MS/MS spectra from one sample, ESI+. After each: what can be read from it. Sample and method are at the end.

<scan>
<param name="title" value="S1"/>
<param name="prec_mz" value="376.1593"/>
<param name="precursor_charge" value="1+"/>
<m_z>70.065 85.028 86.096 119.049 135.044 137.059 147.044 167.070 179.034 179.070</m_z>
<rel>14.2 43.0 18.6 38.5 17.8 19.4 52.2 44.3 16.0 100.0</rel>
<annotation>"" "C4H5O2+" "" "C8H7O+" "C8H7O2+" "C8H9O2+" "C9H7O2+" "C9H11O3+" "C9H7O4+ loss of C7H19NO5" "C10H11O3+ loss of C6H15NO6"</annotation>
</scan>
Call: Likely formula C16H22O9 ([M+NH4]+, ion C16H26NO9+). Observed at 170 s.
Candidates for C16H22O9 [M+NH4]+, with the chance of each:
COc1cc(C2OC2CO)ccc1OC1OC(CO)C(O)C(O)C1O (in silico), p=0.06
COc1cc(C2OC3OC(CO)C(O)C(O)C3OC2CO)ccc1O, p=0.05
other, p=0.89

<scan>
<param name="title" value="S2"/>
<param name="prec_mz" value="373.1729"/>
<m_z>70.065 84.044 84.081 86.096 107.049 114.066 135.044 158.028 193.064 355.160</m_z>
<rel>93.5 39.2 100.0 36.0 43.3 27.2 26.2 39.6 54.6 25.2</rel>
<annotation>"C4H8N+" "C4H6NO+" "C5H10N+" "C5H12N+" "C7H7O+" "" "C8H7O2+" "" "" ""</annotation>
</scan>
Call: Best ion formula, uncertain: C13H30N2O8P+. This ion alone may not settle the call. Observed at 63 s.

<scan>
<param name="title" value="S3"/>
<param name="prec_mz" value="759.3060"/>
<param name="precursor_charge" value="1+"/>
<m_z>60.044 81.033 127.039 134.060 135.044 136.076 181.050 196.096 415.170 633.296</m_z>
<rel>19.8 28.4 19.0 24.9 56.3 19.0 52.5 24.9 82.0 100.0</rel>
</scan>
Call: Small ions: 136.076 C8H10NO+, 127.039 C6H7O3+, 81.033 C5H5O+, 60.044 C2H6NO+. Often a marker: 136.076 (tyrosine immonium); isomers are possible. Observed at 206 s.

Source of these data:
Organism or sample type: Mus musculus
Acquired on: Q Exactive
This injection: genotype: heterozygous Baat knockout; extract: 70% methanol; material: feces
Title: BAAT knockout mouse metabolome
